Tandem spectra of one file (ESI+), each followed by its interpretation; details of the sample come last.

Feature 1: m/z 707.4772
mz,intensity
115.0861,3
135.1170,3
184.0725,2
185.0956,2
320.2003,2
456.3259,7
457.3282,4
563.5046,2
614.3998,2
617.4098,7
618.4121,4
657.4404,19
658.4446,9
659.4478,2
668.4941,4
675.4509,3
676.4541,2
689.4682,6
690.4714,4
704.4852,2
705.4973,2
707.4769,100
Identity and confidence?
Neutral losses: H2O to 689.4682, CH4O to 675.4509. Small ions: 115.0861 C5H11N2O+. tR 1004 s.

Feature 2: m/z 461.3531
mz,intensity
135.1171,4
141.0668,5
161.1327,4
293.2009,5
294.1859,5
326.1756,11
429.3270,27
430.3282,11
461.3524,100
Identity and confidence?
Tentative composition C31H45N2O+. tR 986 s.
Annotated peaks: 161.1327 = C12H17+; 293.2009 = C20H25N2+; 294.1859 = C20H24NO+; 429.3270 = C30H41N2+; 461.3524 = C31H45N2O+ (precursor)

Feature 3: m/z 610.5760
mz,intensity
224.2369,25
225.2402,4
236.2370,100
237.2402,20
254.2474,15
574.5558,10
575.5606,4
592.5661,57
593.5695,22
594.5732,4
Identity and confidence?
A weak lead: Cer 38:1;O3, C38H75NO4, [M+H]+. tR 975 s.
Annotated peaks: 224.2369 = C15H30N+; 236.2370 = C16H30N+; 254.2474 = C16H32NO+; 574.5558 = C38H72NO2+; 592.5661 = C38H74NO3+

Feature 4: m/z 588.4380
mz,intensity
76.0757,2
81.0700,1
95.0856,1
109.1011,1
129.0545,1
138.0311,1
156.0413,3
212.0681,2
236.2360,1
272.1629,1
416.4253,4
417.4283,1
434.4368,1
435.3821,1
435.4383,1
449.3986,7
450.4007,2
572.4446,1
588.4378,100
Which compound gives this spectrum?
Small ions: 129.0545 C6H9O3+, 109.1011 C8H13+, 95.0856 C7H11+, 81.0700 C6H9+, 76.0757 C3H10NO+. tR 975 s.

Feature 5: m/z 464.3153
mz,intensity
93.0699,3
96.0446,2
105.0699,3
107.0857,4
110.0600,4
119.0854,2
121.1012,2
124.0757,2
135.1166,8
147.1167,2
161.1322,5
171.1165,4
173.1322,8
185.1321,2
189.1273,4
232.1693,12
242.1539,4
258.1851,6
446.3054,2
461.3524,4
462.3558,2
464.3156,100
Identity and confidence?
Likely formula C30H41NO3 ([M+H]+, ion C30H42NO3+). tR 1000 s.
Annotated peaks: 93.0699 = C7H9+; 96.0446 = C5H6NO+; 105.0699 = C8H9+; 107.0857 = C8H11+; 110.0600 = C6H8NO+; 119.0854 = C9H11+; 124.0757 = C7H10NO+; 147.1167 = C11H15+; 161.1322 = C12H17+; 171.1165 = C13H15+; 173.1322 = C13H17+; 185.1321 = C14H17+; 189.1273 = C13H17O+; 232.1693 = C15H22NO+; 242.1539 = C16H20NO+; 258.1851 = C17H24NO+; 446.3054 = C30H40NO2+; 464.3156 = C30H42NO3+ (precursor)

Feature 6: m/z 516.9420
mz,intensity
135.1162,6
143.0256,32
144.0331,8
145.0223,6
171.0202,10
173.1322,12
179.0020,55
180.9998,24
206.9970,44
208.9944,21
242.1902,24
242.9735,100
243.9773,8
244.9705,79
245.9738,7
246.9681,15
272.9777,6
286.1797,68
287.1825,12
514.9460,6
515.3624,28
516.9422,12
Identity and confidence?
Small ions: 173.1322 C13H17+. tR 988 s.

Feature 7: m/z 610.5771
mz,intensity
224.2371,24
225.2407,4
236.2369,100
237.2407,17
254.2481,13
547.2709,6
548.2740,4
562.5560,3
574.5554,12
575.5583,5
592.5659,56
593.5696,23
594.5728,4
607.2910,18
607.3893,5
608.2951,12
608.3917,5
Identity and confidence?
A weak lead: Cer 38:1;O3, C38H75NO4, [M+H]+. tR 986 s.
Annotated peaks: 224.2371 = C15H30N+; 236.2369 = C16H30N+; 254.2481 = C16H32NO+; 574.5554 = C38H72NO2+; 592.5659 = C38H74NO3+

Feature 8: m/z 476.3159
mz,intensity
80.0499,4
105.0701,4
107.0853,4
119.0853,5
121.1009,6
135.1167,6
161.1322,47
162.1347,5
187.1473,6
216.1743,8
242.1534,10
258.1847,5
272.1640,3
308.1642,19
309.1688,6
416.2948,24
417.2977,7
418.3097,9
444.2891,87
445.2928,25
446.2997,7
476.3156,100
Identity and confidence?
Tentative composition C31H42NO3+. tR 985 s.
Annotated peaks: 80.0499 = C5H6N+; 105.0701 = C8H9+; 107.0853 = C8H11+; 119.0853 = C9H11+; 161.1322 = C12H17+; 187.1473 = C14H19+; 216.1743 = C15H22N+; 242.1534 = C16H20NO+; 258.1847 = C17H24NO+; 272.1640 = C17H22NO2+; 308.1642 = C20H22NO2+; 416.2948 = C29H38NO+; 418.3097 = C29H40NO+; 444.2891 = C30H38NO2+; 476.3156 = C31H42NO3+ (precursor)

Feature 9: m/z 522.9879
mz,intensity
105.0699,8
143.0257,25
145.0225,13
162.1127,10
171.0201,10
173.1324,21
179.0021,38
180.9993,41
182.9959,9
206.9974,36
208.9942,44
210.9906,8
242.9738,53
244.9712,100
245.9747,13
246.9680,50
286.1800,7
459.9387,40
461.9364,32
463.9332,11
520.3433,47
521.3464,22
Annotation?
Small ions: 173.1324 C13H17+, 162.1127 C7H16NO3+, 105.0699 C8H9+. tR 985 s.

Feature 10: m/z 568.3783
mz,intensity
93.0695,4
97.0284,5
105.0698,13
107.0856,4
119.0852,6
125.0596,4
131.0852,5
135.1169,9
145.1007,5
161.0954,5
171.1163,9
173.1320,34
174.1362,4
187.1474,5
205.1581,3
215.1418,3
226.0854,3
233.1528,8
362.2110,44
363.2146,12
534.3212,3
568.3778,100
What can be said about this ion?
Small ions: 173.1320 C13H17+, 171.1163 C13H15+, 145.1007 C11H13+, 131.0852 C10H11+, 125.0596 C7H9O2+, 119.0852 C9H11+, 107.0856 C8H11+, 105.0698 C8H9+, 97.0284 C5H5O2+, 93.0695 C7H9+. tR 1001 s.

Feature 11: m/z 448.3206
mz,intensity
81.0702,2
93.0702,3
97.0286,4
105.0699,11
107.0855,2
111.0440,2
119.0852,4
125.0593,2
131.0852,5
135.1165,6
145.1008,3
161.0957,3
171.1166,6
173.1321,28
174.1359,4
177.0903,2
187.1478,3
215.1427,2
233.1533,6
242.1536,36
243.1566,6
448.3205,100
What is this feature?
Formula candidates: C30H42NO2+ (91% of fragment height). Assuming C30H42NO2+: main product ions: 242.1536 C16H20NO+, 233.1533 C15H21O2+, 215.1427 C15H19O+, 187.1478 C14H19+, 177.0903 C11H13O2+, 173.1321 C13H17+, 171.1166 C13H15+, 161.0957 C11H13O+, 145.1008 C11H13+, 131.0852 C10H11+, 125.0593 C7H9O2+, 119.0852 C9H11+, 111.0440 C6H7O2+, 107.0855 C8H11+, 105.0699 C8H9+, 97.0286 C5H5O2+, 93.0702 C7H9+, 81.0702 C6H9+. tR 1000 s.

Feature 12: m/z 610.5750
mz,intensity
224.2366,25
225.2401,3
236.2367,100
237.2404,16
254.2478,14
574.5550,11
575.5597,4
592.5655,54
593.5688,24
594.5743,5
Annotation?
A weak lead: Cer 38:1;O3, C38H75NO4, [M+H]+. tR 982 s.
Annotated peaks: 224.2366 = C15H30N+; 236.2367 = C16H30N+; 254.2478 = C16H32NO+; 574.5550 = C38H72NO2+; 592.5655 = C38H74NO3+

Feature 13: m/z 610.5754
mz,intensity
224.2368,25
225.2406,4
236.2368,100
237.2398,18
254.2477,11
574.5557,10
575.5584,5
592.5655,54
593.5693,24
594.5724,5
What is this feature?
A weak lead: Cer 38:1;O3, C38H75NO4, [M+H]+. tR 977 s.
Annotated peaks: 224.2368 = C15H30N+; 236.2368 = C16H30N+; 254.2477 = C16H32NO+; 574.5557 = C38H72NO2+; 592.5655 = C38H74NO3+

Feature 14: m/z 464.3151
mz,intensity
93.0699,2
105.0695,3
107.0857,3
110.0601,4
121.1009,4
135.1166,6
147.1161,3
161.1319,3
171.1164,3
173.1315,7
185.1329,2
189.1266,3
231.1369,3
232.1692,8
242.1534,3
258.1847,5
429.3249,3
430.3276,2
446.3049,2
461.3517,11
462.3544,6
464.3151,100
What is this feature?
Likely formula C30H41NO3 ([M+H]+, ion C30H42NO3+). tR 997 s.
Annotated peaks: 93.0699 = C7H9+; 105.0695 = C8H9+; 107.0857 = C8H11+; 110.0601 = C6H8NO+; 147.1161 = C11H15+; 161.1319 = C12H17+; 171.1164 = C13H15+; 173.1315 = C13H17+; 185.1329 = C14H17+; 189.1266 = C13H17O+; 231.1369 = C15H19O2+; 232.1692 = C15H22NO+; 242.1534 = C16H20NO+; 258.1847 = C17H24NO+; 446.3049 = C30H40NO2+; 464.3151 = C30H42NO3+ (precursor)

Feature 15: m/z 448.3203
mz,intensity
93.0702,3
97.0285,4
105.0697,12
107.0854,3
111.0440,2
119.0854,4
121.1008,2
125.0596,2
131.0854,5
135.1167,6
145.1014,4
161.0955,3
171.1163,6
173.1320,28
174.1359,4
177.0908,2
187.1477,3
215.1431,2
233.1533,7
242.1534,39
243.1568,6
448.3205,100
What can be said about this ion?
Formula candidates: C30H42NO2+ (91% of fragment height). Assuming C30H42NO2+: main product ions: 242.1534 C16H20NO+, 233.1533 C15H21O2+, 215.1431 C15H19O+, 187.1477 C14H19+, 177.0908 C11H13O2+, 173.1320 C13H17+, 171.1163 C13H15+, 161.0955 C11H13O+, 145.1014 C11H13+, 131.0854 C10H11+, 125.0596 C7H9O2+, 119.0854 C9H11+, 111.0440 C6H7O2+, 107.0854 C8H11+, 105.0697 C8H9+, 97.0285 C5H5O2+, 93.0702 C7H9+. tR 999 s.

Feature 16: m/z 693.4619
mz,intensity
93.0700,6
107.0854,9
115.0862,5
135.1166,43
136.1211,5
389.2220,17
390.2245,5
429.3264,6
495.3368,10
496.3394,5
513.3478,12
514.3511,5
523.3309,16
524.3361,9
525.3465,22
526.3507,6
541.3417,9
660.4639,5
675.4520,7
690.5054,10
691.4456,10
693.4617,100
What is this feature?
Neutral losses: H2O to 675.4520. Small ions: 115.0862 C5H11N2O+, 107.0854 C8H11+, 93.0700 C7H9+. tR 979 s.

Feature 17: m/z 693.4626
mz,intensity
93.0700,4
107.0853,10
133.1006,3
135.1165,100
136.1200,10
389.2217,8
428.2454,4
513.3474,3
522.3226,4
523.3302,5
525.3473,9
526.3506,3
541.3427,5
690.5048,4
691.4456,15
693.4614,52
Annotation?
Small ions: 107.0853 C8H11+. tR 980 s.

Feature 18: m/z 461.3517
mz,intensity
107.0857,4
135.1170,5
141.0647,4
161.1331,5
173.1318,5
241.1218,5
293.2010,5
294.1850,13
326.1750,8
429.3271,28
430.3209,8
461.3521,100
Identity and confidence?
Tentative composition C31H45N2O+. tR 982 s.
Annotated peaks: 107.0857 = C8H11+; 161.1331 = C12H17+; 173.1318 = C13H17+; 293.2010 = C20H25N2+; 294.1850 = C20H24NO+; 429.3271 = C30H41N2+; 461.3521 = C31H45N2O+ (precursor)

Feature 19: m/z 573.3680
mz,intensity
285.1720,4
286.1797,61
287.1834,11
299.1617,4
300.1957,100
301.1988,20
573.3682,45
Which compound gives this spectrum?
Tentative composition C36H49N2O4+. tR 980 s.
Annotated peaks: 286.1797 = C18H24NO2+; 300.1957 = C19H26NO2+; 573.3682 = C36H49N2O4+ (precursor)

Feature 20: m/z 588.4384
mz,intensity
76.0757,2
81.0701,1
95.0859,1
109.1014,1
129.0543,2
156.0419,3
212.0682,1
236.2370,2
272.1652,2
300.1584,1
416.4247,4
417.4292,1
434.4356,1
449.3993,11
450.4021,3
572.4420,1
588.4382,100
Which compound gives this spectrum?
Small ions: 129.0543 C6H9O3+, 109.1014 C8H13+, 95.0859 C7H11+, 81.0701 C6H9+, 76.0757 C3H10NO+. tR 973 s.

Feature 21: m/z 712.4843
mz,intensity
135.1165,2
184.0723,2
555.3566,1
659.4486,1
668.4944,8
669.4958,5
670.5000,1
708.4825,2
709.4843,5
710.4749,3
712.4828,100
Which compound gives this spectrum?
Neutral losses: CO2 to 668.4944. tR 1001 s.

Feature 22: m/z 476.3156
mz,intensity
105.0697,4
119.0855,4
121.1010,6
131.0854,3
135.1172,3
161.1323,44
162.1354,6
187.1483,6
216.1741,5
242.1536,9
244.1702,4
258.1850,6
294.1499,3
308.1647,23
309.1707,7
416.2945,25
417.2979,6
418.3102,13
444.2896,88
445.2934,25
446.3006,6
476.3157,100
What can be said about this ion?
Tentative composition C31H42NO3+. tR 988 s.
Annotated peaks: 105.0697 = C8H9+; 119.0855 = C9H11+; 161.1323 = C12H17+; 187.1483 = C14H19+; 216.1741 = C15H22N+; 242.1536 = C16H20NO+; 244.1702 = C16H22NO+; 258.1850 = C17H24NO+; 308.1647 = C20H22NO2+; 416.2945 = C29H38NO+; 418.3102 = C29H40NO+; 444.2896 = C30H38NO2+; 476.3157 = C31H42NO3+ (precursor)

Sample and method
Organism: Dysidea (sponge)
Extract: dichloromethane-methanol (1:1)
Setting: Solomon Islands
Material: frozen sponge tissue
Method: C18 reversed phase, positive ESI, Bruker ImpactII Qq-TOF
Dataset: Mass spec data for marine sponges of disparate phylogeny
Keywords: Marine sponge, Natural products
